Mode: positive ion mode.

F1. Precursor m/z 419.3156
very strong	149.0233 [C8H5O3+] 71.0863 [C5H11+]
strong	85.1017 [C6H13+] 57.0707 [C4H9+]
weak	92.0207 95.0862 127.1477 81.0705 167.0332 151.0980 135.1170 350.6934 223.0655
ID: Ion C26H43O4+, likely [M+H]+ of C26H42O4; structure open. Class: Benzene and substituted derivatives. Retention time: 8.3 min.
Ranked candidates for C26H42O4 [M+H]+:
  30% Diisononyl phthalate, CC(C)CCCCCCOC(=O)c1ccccc1C(=O)OCCCCCCC(C)C
  5% Bis(3,5,5-trimethylhexyl) phthalate, CC(CCOC(=O)c1ccccc1C(=O)OCCC(C)CC(C)(C)C)CC(C)(C)C
  3% bis(2,4-dimethylheptyl) benzene-1,2-dicarboxylate, CCCC(C)CC(C)COC(=O)c1ccccc1C(=O)OCC(C)CC(C)CCC
  62% other

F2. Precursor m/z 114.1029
very strong	71.0611 [C3H7N2+ (C2H5N lost)] 114.1028 [C5H12N3+ precursor]
medium	58.0660 [C3H8N+ (C2H4N2 lost)] 96.0813 88.9372 56.0504 [C3H6N+ (C2H6N2 lost)] 70.0659 [C4H8N+ (CH4N2 lost)]
weak	72.0815 [C4H10N+ (CH2N2 lost)] 72.0451 55.0188 79.0548 55.0551 68.0501 69.0707 97.0846 57.0707 94.0655
ID: Ion C5H12N3+, likely [M+H]+ of C5H11N3; structure open. Retention time: 8.3 min.

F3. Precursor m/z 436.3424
very strong	149.0232 [C8H5O3+]
medium	71.0862 [C5H11+] 167.0337 [C8H7O4+] 92.0214 57.0707 [C4H9+] 69.0705 [C5H9+]
weak	73.0291 89.0603 97.1018 113.1323 150.0259 376.2577 98.9845 279.1616 400.2346 391.3381 100.1122 417.3746 391.2854 85.1017 123.1167 83.0863 92.8778 67.0551 74.0022
ID: Ion C26H46NO4+, likely [M+NH4]+ of C26H42O4; structure open. Class: Benzene and substituted derivatives. Retention time: 8.3 min.
Ranked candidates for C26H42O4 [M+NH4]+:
  11% Dinonyl phthalate, CCCCCCCCCOC(=O)c1ccccc1C(=O)OCCCCCCCCC
  5% Octyl decyl phthalate, CCCCCCCCCCOC(=O)c1ccccc1C(=O)OCCCCCCCC
  4% 1-O-heptyl 2-O-undecyl benzene-1,2-dicarboxylate, CCCCCCCCCCCOC(=O)c1ccccc1C(=O)OCCCCCCC
  3% bis(2-ethylheptyl) benzene-1,2-dicarboxylate, CCCCCC(CC)COC(=O)c1ccccc1C(=O)OCC(CC)CCCCC
  77% other

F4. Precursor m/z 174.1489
very strong	98.0969 [C6H12N+ (C3H8O2 lost)] 156.1383 [C9H18NO+ (H2O lost)]
strong	88.0221 130.0323
medium	58.0659 [C3H8N+] 114.9525
weak	157.1417 128.0709 99.0808 86.0064 156.9727 174.1487 [C9H20NO2+ precursor] 132.0808 98.9579 82.9799 129.1009
ID: Ion formula C9H20NO2+; adduct and structure open. Retention time: 8.3 min.
Ranked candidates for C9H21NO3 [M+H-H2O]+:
  30% Triisopropanolamine, CC(O)CN(CC(C)O)CC(C)O
  70% other

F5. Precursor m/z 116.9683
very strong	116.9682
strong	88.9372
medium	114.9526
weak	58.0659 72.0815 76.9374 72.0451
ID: Reads as inorganic or metal-containing ion. Retention time: 8.3 min.

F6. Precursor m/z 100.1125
very strong	59.0500 83.0861 [C6H11+ (NH3 lost)]
strong	100.1125 [C6H14N+ precursor]
medium	55.0551 [C4H7+ (C2H7N lost)]
weak	84.0894 60.0451 57.0343 58.0661 82.0658 56.0503 60.0533 53.0031
ID: Ion formula C6H14N+; adduct and structure open. Retention time: 8.3 min.

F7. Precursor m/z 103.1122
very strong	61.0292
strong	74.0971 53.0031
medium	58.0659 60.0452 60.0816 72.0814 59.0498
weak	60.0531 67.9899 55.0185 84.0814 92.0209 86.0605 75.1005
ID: Small ions: 74.0971 C4H12N+, 72.0814 C4H10N+, 59.0498 C3H7O+. Retention time: 8.3 min.

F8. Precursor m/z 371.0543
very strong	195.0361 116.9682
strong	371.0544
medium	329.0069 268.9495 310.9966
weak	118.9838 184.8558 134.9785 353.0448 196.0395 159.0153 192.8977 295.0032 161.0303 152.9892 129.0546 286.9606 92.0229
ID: Reads as metal adduct ion. Retention time: 8.4 min.

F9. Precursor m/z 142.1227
very strong	84.0813 [C5H10N+ (C3H6O lost)] 142.1226 [C8H16NO+ precursor]
strong	58.0659 [C3H8N+ (C5H8O lost)]
weak	71.0611 72.0450 [C3H6NO+ (C5H10 lost)] 85.0846 67.0548 99.0808 83.0861 60.0452 70.0658 100.1126
ID: Ion C8H16NO+, likely [M+H]+ of C8H15NO; structure open. Retention time: 8.4 min.

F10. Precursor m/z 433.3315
very strong	71.0863 [C5H11+] 149.0233 [C8H5O3+] 85.1017 [C6H13+]
strong	57.0707 [C4H9+] 89.0603
medium	415.3560 133.0858 92.0222 119.0857 [C9H11+] 239.0001 81.0706 [C6H9+] 116.9683 109.1018 [C8H13+] 83.0860 [C6H11+] 95.0859 [C7H11+] 107.0858 [C8H11+] 151.1114 [C10H15O+]
weak	415.2549 195.0364 69.0706 [C5H9+] 393.0355 300.0439 176.0984 55.0551 203.9746
ID: Ion C27H45O4+, likely [M+H]+ of C27H44O4; structure open. Retention time: 8.4 min.

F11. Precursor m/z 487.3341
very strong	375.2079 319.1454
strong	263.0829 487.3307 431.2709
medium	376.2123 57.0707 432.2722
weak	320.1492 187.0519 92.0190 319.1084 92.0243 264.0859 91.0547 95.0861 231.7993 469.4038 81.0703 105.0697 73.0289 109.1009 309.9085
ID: Ion C30H48O3P+, likely [M+H]+ of C30H47O3P; structure open. Retention time: 8.4 min.

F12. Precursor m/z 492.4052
very strong	85.1017 [C6H13+] 71.0862 [C5H11+] 149.0233 [C8H5O3+]
strong	57.0707 [C4H9+] 60.0816 141.1639 [C10H21+]
medium	100.1127 447.3467 99.1172 [C7H15+] 81.0705 [C6H9+] 59.0611 307.1892 93.0703 [C7H9+]
weak	95.0859 [C7H11+] 83.0861 [C6H11+] 167.0333 101.1157 289.1780 67.0551 92.0237 149.1337 266.2579 270.7849
ID: Tentative composition C30H54NO4+. Class: Benzene and substituted derivatives. Retention time: 8.4 min.

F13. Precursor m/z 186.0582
very strong	186.0581 [C8H12NO2S+ precursor]
medium	106.0655 [C7H8N+ (CH4O2S lost)]
weak	168.0474 [C8H10NOS+ (H2O lost)] 93.0577 [C6H7N+•] 84.9603 130.1593 88.0221 [C3H6NS+ (C5H6O2 lost)] 126.0912 [C7H12NO+ (COS lost)] 74.0972 107.0687
ID: Tentative composition C8H12NO2S+. Retention time: 8.4 min.

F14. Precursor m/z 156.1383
very strong	58.0660 [C3H8N+ (C6H10O lost)] 98.0969 [C6H12N+ (C3H6O lost)] 156.1382 [C9H18NO+ precursor]
medium	96.0812 [C6H10N+ (C3H8O lost)]
weak	114.9526 70.0658 [C4H8N+ (C5H10O lost)] 81.0706 [C6H9+ (C3H9NO lost)] 99.1001 99.0808 97.0764 59.0693 92.0200
ID: Tentatively Triacetonamine, CC1(C)CC(=O)CC(C)(C)N1 (C9H17NO, [M+H]+). Retention time: 8.4 min.
Ranked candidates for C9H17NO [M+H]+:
  66% Triacetonamine, CC1(C)CC(=O)CC(C)(C)N1
  34% other

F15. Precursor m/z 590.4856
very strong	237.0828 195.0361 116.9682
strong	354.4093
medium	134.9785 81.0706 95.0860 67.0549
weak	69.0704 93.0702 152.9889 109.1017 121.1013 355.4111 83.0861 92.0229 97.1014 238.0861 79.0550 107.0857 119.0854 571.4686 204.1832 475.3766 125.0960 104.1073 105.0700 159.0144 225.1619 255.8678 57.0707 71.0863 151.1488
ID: Small ions: 95.0860 C7H11+, 81.0706 C6H9+, 67.0549 C5H7+. Retention time: 8.4 min.

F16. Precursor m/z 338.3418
very strong	338.3415 [C22H44NO+ precursor]
strong	69.0707 [C5H9+] 83.0863 [C6H11+]
medium	97.1016 [C7H13+] 81.0706 [C6H9+] 57.0707 [C4H9+] 321.3151 135.1169 [C10H15+] 95.0860 [C7H11+] 121.1016 [C9H13+] 71.0862 [C5H11+] 92.0196 296.3303 93.0702 [C7H9+] 100.0760 [C5H10NO+] 67.0550 [C5H7+] 123.0242 55.0551 [C4H7+] 107.0858 [C8H11+] 303.3038 114.0916 [C6H12NO+] 85.1018 [C6H13+] 109.1018 [C8H13+] 111.1170 [C8H15+]
weak	86.0606 [C4H8NO+] 111.0804 [C7H11O+] 142.1233 [C8H16NO+] 125.0966 [C8H13O+] 139.1116 [C9H15O+] 79.0549 [C6H7+] 149.1321 [C11H17+] 301.2128 179.1795 [C13H23+] 123.1167 [C9H15+] 68.0749
ID: Tentatively the lipid FA 22:1 amide (C22H43NO, [M+H]+). Retention time: 8.4 min.

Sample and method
Organism: Homo sapiens
MS platform: Q-Exactive MS
Study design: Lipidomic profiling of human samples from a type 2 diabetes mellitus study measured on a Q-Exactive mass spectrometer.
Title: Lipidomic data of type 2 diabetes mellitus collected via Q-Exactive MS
